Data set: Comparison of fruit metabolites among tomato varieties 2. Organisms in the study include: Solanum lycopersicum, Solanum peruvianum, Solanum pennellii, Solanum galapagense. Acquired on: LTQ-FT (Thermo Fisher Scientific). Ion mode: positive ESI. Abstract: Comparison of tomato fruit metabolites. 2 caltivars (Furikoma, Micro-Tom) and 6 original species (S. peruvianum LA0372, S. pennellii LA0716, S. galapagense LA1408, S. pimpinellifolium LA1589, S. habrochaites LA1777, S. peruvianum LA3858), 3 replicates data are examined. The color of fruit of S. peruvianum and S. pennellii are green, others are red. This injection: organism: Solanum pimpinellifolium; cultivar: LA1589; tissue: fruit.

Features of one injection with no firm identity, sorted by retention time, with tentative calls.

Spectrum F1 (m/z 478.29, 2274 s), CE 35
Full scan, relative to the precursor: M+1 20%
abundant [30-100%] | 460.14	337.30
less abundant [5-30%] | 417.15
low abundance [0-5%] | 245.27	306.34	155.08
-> Tentative composition C23H45NO7P+. A better scan would help confirm this.

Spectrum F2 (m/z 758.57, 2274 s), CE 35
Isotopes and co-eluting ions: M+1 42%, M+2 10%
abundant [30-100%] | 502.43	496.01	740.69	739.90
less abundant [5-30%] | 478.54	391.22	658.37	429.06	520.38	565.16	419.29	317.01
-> Tentative composition C42H81NO8P+.

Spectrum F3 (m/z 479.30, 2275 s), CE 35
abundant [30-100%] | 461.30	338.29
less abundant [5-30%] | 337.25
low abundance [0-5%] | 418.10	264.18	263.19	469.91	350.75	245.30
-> Tentative composition C23H45NO7P+. What was isolated is the M+1 isotope of that ion.

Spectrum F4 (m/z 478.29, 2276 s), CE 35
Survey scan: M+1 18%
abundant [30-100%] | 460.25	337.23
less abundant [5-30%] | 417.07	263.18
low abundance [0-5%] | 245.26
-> Tentative composition C23H45NO7P+. A better scan would help confirm this.

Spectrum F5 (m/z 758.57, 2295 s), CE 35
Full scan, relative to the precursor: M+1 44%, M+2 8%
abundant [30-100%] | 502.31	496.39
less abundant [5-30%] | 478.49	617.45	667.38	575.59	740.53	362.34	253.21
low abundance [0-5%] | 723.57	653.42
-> Tentative composition C42H81NO8P+.

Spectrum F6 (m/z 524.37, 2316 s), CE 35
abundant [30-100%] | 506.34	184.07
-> Tentative composition C26H55NO7P+. Estimated probability 0.64.

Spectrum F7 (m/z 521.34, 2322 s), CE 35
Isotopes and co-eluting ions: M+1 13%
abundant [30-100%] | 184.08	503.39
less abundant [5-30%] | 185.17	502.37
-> Tentative composition C26H51NO7P+. What was isolated is the M+1 isotope of that ion.

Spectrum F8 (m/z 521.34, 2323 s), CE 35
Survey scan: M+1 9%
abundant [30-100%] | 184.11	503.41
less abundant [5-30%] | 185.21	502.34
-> C26H51NO7P+; most likely C26H50NO7P as [M+H]+. No structure assigned. What was isolated is the M+1 isotope of that ion. Estimated probability 0.73.

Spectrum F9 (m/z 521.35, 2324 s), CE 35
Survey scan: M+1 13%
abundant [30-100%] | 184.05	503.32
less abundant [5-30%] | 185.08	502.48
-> Tentative composition C26H51NO7P+. What was isolated is the M+1 isotope of that ion.

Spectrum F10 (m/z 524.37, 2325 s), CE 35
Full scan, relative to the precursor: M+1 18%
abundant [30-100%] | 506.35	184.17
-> Tentative composition C26H55NO7P+. A better scan would help confirm this.

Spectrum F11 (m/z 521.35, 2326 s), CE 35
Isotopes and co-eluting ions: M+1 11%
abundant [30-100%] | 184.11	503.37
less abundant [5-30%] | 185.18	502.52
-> A weak lead: LPC 18:2, C26H50NO7P, [M+H]+. What was isolated is the M+1 isotope of that ion. Estimated probability 0.63.

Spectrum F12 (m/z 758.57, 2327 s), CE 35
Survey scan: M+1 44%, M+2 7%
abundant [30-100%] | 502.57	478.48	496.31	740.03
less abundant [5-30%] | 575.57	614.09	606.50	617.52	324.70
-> Tentative composition C42H81NO8P+. A better scan would help confirm this. Estimated probability 0.69.

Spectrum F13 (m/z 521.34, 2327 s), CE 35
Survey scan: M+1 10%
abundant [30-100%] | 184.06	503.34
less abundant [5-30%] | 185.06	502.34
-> Tentative composition C26H51NO7P+. What was isolated is the M+1 isotope of that ion.

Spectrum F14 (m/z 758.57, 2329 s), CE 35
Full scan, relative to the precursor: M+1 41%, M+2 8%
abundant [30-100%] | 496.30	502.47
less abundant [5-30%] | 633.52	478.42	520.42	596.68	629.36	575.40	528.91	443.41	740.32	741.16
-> Tentative composition C42H81NO8P+. A better scan would help confirm this. Estimated probability 0.69.

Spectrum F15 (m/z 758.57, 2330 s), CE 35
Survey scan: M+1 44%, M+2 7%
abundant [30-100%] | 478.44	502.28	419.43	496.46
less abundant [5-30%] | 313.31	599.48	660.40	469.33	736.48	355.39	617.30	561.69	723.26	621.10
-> A weak lead: PC 34:2, C42H80NO8P, [M+H]+.

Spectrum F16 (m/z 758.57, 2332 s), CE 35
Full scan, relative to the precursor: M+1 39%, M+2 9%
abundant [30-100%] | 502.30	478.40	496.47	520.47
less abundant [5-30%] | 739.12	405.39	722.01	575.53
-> Tentative composition C42H81NO8P+. A better scan would help confirm this. Estimated probability 0.69.

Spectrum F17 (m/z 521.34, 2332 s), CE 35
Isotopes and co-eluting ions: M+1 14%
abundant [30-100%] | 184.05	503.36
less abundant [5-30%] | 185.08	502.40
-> A weak lead: LPC 18:2, C26H50NO7P, [M+H]+. What was isolated is the M+1 isotope of that ion. Estimated probability 0.65.

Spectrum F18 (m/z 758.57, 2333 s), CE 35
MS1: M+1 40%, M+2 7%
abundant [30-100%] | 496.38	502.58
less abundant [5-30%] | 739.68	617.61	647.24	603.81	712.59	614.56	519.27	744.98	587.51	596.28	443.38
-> Tentative composition C42H81NO8P+. A better scan would help confirm this. Estimated probability 0.69.

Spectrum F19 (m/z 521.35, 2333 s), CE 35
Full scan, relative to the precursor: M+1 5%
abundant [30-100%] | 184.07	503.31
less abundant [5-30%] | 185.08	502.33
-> A weak lead: LPC 18:2, C26H50NO7P, [M+H]+. What was isolated is the M+1 isotope of that ion. Estimated probability 0.53.

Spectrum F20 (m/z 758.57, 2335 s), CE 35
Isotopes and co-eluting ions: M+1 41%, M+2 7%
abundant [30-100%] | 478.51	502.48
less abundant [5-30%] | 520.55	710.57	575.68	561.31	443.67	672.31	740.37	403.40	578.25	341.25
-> Tentative composition C42H81NO8P+. A better scan would help confirm this. Estimated probability 0.69.

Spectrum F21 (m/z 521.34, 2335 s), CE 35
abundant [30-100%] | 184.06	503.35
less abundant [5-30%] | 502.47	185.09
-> Tentative composition C26H51NO7P+. What was isolated is the M+1 isotope of that ion. Estimated probability 0.68.

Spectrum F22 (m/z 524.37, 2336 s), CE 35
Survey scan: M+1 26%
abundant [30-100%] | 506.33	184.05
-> Tentative composition C26H55NO7P+. A better scan would help confirm this.
